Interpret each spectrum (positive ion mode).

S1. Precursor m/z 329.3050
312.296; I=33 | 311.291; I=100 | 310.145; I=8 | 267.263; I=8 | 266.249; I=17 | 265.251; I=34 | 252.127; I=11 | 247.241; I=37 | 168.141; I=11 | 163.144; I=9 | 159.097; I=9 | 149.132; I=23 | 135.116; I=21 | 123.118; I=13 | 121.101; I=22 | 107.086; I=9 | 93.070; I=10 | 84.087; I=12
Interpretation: Composition C20H41O3+; not identified further. This scan alone may not settle the call. Retention 10.5 min.

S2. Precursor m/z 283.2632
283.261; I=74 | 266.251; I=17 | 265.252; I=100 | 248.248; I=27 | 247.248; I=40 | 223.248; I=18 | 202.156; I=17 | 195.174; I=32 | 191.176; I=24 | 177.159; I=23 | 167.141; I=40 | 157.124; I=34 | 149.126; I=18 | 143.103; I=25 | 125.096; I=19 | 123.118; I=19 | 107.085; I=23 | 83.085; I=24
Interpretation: Losses from the precursor: H2O to 265.252. Small ions: 125.096 C8H13O+, 83.085 C6H11+. Retention 10.5 min.

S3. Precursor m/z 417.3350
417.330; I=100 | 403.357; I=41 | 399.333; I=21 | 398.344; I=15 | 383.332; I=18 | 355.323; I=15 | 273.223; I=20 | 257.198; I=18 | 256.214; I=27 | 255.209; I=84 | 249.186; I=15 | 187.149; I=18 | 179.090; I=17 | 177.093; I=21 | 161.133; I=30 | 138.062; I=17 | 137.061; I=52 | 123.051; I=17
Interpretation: Unassigned. Retention 10.5 min.

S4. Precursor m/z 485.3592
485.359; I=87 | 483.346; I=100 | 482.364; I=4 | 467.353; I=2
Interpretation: Tentative composition C29H50NaO4+. This ion alone may not settle the call. Retention 10.5 min.

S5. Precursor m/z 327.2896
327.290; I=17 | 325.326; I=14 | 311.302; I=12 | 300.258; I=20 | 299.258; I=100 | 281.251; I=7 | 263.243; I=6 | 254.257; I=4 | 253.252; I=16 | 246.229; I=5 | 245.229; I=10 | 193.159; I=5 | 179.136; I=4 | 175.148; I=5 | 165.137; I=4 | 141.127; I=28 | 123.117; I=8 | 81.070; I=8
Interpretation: C20H39O3+; most likely C20H38O3 as [M+H]+. No structure assigned. This scan alone may not settle the call. Retention 10.6 min.

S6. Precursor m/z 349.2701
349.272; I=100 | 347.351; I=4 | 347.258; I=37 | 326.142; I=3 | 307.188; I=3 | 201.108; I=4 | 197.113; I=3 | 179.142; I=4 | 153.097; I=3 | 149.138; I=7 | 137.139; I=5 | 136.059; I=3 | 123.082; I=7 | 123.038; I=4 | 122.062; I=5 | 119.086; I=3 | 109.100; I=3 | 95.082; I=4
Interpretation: Tentative composition C20H38NaO3+. This ion alone may not settle the call. Retention 10.5 min.

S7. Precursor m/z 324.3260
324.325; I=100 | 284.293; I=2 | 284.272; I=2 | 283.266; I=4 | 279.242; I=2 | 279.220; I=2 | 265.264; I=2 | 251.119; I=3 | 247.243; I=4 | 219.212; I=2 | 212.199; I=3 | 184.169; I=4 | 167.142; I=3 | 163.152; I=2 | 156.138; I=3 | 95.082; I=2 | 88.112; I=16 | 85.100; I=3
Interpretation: Tentative composition C21H42NO+. Retention 10.5 min.

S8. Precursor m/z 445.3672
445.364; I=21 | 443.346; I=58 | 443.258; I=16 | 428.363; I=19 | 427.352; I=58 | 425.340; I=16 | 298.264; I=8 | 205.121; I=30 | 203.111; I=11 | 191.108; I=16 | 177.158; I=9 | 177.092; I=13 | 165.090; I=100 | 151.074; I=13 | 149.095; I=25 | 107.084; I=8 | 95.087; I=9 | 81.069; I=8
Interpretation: C29H49O3+; most likely C29H48O3 as [M+H]+. No structure assigned. Class: Prenol lipids. Retention 10.5 min.

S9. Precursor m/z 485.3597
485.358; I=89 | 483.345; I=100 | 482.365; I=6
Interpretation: Tentative composition C29H50NaO4+. This ion alone may not settle the call. Retention 10.5 min.

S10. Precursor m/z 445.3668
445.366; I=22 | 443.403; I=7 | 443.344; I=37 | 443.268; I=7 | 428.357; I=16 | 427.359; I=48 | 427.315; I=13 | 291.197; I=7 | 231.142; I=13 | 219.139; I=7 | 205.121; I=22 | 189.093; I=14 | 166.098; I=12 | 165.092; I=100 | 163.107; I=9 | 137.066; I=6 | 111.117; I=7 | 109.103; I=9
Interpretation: Tentative composition C29H49O3+. Retention 10.5 min.

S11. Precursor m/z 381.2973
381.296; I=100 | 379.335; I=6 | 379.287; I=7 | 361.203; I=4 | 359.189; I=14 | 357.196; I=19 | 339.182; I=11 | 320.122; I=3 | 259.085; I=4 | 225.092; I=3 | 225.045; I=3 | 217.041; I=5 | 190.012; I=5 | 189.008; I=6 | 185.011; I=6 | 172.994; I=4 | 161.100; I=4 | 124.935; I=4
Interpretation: Tentative composition C21H42NaO4+. This scan alone may not settle the call. Retention 10.5 min.

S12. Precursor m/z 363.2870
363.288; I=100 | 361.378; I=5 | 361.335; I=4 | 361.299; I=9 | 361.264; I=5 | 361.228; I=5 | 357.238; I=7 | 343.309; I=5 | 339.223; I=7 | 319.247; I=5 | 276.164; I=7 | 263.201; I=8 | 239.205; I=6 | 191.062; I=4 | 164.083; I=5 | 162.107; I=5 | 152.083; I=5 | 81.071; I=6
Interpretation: Composition C21H40NaO3+; not identified further. This ion alone may not settle the call. Retention 10.4 min.

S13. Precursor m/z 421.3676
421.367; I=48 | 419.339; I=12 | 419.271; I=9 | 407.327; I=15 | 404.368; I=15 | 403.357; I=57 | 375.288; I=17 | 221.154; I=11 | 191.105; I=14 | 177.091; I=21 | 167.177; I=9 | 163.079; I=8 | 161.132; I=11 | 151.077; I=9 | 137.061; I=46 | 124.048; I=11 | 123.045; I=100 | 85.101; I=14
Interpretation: C27H49O3+; most likely C27H48O3 as [M+H]+. No structure assigned. Retention 10.5 min.

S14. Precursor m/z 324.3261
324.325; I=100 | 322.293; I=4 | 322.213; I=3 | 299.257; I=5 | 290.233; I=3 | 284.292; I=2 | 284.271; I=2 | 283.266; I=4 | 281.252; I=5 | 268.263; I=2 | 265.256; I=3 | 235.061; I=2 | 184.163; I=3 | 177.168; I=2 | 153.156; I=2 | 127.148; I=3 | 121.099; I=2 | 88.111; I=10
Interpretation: Tentative composition C21H42NO+. Retention 10.5 min.

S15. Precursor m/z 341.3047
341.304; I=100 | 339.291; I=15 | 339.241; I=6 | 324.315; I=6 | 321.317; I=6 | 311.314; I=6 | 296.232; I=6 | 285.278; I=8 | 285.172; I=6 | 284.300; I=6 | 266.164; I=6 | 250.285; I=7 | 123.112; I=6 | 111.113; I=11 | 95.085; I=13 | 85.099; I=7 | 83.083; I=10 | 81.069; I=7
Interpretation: Composition C21H41O3+; not identified further. Retention 10.4 min.

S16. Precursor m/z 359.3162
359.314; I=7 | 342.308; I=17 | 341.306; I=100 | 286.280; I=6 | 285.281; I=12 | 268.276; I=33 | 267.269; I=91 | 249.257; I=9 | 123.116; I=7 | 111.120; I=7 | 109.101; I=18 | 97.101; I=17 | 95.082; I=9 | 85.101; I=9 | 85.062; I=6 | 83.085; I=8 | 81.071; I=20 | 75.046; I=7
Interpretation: A weak lead: MG 18:0, C21H42O4, [M+H]+. Retention 10.6 min.

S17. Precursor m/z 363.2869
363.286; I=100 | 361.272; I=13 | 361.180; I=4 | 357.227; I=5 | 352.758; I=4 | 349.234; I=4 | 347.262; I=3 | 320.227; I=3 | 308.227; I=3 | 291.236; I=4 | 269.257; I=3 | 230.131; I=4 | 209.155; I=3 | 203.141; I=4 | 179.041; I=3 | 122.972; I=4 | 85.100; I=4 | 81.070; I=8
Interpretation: Composition C21H40NaO3+; not identified further. This ion alone may not settle the call. Retention 10.5 min.

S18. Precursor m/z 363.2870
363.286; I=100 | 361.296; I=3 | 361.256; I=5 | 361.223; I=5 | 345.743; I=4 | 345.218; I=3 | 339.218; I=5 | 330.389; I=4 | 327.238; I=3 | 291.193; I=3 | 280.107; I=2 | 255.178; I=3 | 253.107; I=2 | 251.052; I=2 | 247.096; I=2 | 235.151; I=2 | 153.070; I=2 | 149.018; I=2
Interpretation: Composition C21H40NaO3+; not identified further. This ion alone may not settle the call. Retention 10.5 min.

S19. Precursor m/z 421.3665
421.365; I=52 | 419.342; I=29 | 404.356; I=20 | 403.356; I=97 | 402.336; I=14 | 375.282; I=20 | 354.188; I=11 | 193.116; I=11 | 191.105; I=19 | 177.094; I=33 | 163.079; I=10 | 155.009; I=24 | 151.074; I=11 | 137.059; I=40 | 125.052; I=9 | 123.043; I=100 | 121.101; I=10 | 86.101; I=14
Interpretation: Composition C27H49O3+; not identified further. This scan alone may not settle the call. Retention 10.5 min.

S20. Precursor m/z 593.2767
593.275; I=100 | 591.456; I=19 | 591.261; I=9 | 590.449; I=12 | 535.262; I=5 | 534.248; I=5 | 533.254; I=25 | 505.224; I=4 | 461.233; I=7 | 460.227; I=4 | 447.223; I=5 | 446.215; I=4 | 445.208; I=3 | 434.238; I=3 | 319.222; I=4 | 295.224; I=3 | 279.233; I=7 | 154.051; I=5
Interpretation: Tentative composition C35H37N4O5+. This scan alone may not settle the call. Retention 10.5 min.

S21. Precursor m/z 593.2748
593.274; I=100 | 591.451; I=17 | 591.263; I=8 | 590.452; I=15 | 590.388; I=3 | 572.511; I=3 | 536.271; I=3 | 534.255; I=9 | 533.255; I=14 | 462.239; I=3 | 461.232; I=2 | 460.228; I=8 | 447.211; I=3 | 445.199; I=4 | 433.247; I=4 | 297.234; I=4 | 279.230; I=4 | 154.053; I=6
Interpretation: Tentative composition C35H37N4O5+. This scan alone may not settle the call. Retention 10.5 min.

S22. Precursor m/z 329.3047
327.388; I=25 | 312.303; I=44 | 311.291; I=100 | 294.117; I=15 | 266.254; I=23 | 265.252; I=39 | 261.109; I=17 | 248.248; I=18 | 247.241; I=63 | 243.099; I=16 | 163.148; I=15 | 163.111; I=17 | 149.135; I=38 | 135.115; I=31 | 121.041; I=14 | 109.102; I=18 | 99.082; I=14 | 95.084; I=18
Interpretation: Composition C20H41O3+; not identified further. Retention 10.5 min.

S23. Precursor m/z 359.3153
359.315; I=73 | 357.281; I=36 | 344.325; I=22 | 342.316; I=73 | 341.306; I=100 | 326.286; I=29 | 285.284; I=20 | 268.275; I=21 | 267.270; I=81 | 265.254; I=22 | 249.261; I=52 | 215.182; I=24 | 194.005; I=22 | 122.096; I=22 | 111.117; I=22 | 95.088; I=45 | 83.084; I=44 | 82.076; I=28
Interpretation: C21H43O4+; most likely C21H42O4 as [M+H]+. No structure assigned. Retention 10.5 min.

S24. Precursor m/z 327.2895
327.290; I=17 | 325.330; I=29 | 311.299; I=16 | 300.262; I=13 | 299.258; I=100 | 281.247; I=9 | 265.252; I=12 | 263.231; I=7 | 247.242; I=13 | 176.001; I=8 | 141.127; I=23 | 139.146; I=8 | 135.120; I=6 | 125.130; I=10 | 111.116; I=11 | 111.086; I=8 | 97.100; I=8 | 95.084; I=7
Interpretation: Tentative composition C20H39O3+. This scan alone may not settle the call. Retention 10.6 min.

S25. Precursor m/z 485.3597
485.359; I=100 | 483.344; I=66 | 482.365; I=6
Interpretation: Tentative composition C29H50NaO4+. This ion alone may not settle the call. Retention 10.5 min.

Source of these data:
Source: Mus musculus
Instrument: maXis
Preparation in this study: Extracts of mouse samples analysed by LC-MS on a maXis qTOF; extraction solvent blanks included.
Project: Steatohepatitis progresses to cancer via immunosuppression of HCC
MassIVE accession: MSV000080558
